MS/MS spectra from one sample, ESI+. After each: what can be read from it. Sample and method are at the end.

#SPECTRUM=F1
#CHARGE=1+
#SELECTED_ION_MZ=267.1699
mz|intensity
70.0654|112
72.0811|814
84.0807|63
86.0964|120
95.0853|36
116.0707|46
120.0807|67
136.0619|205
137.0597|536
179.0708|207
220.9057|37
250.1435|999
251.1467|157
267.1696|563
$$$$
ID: Main product ions: 250.1435 C14H20NO3+, 137.0597 C8H9O2+, 72.0811 C4H10N+. [M+H]+ of C14H22N2O3, probably COc1cc(CCC(=O)NCCCCN)ccc1O. Class: Phenols. Eluted at 52 s.
Ranked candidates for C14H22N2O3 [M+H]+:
0.74 COc1cc(CCC(=O)NCCCCN)ccc1O
0.26 not listed

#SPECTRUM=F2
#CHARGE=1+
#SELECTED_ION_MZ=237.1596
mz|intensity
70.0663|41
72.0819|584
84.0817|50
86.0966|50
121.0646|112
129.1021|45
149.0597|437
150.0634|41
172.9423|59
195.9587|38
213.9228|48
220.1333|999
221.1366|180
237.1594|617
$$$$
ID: C13H21N2O2+; most likely C13H20N2O2 as [M+H]+. No structure assigned. A better scan would help confirm this. Eluted at 51 s.
Ranked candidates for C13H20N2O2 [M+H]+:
0.11 N-(4-aminobutyl)-3-(4-hydroxyphenyl)propanimidic acid, NCCCCNC(=O)CCc1ccc(O)cc1
0.10 N-(4-aminobutyl)-3-(2-hydroxyphenyl)propanamide, NCCCCNC(=O)CCc1ccccc1O
0.79 not listed

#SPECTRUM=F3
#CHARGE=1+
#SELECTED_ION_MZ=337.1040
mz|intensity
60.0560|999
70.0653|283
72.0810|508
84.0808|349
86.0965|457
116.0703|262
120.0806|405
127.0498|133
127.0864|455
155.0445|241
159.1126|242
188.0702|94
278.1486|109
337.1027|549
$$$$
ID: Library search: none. Tentative formulas, best first: C15H17N2O7+ (score 0.09, explains 90%). Fragments with one fitting formula: 120.0806 C8H10N+, 86.0965 C5H12N+, 84.0808 C5H10N+, 72.0810 C4H10N+, 70.0653 C4H8N+. Often a marker: 120.0806 (phenylalanine immonium), 86.0965 (leucine or isoleucine immonium), 84.0808 (lysine or pipecolate immonium); isomers are possible. Eluted at 53 s.

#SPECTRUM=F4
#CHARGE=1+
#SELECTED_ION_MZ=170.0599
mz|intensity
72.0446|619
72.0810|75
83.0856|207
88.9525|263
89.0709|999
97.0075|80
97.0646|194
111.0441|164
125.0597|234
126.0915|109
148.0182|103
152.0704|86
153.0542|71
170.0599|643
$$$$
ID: Ion formula probably C11H8NO+. May be an in-source fragment. Some main peaks are unassigned, so the spectrum may be mixed. Eluted at 54 s.

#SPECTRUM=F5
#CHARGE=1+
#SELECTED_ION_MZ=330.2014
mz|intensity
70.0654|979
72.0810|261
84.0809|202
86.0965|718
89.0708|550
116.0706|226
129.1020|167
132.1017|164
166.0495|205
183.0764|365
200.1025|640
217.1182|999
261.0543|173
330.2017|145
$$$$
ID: Fragments: 217.1182 C9H17N2O4+, 86.0965 C5H12N+, 70.0654 C4H8N+. C15H28N3O5+; most likely C15H27N3O5 as [M+H]+. No structure assigned. Eluted at 55 s.
Ranked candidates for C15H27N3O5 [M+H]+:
0.07 Ile-Pro-Thr, CCC(C)C(N)C(=O)N1CCCC1C(=O)NC(C(=O)O)C(C)O
0.03 Leu-Pro-Thr, CC(C)CC(N)C(=O)N1CCCC1C(=O)NC(C(=O)O)C(C)O
0.90 not listed

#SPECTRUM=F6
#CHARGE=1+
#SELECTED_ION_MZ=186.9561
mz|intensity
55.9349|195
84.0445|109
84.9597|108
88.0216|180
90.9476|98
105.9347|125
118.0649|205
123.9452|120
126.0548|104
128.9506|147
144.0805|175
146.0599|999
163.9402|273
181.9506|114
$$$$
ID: Reads as inorganic or metal-containing ion. Eluted at 51 s.

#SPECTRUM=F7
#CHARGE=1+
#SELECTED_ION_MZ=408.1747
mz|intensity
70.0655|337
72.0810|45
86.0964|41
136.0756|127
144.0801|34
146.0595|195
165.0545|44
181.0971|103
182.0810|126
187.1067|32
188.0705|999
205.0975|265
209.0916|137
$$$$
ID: C19H26N3O7+; most likely C19H25N3O7 as [M+H]+. No structure assigned. A better scan would help confirm this. Eluted at 54 s.
Ranked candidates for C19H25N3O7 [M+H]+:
0.46 Glu-Pro-Tyr, NC(CCC(=O)O)C(=O)N1CCCC1C(=O)NC(Cc1ccc(O)cc1)C(=O)O
0.54 not listed

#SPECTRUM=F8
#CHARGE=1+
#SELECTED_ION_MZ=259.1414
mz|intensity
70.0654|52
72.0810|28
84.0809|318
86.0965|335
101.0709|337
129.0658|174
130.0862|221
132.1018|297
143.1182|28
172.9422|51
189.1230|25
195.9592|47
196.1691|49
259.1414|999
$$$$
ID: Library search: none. No formula scored well. Fragments with one fitting formula: 101.0709 C4H9N2O+, 86.0965 C5H12N+, 84.0809 C5H10N+, 72.0810 C4H10N+, 70.0654 C4H8N+. Often a marker: 86.0965 (leucine or isoleucine immonium), 84.0809 (lysine or pipecolate immonium), 70.0654 (proline immonium); isomers are possible. Eluted at 52 s.

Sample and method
Species: Mus musculus
Acquired on: Q Exactive
Material: feces
Method: C18 UHPLC, Q Exactive, positive mode
Strain: C57BL/6N
Title: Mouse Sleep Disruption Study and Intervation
Tags: Sleep Disruption
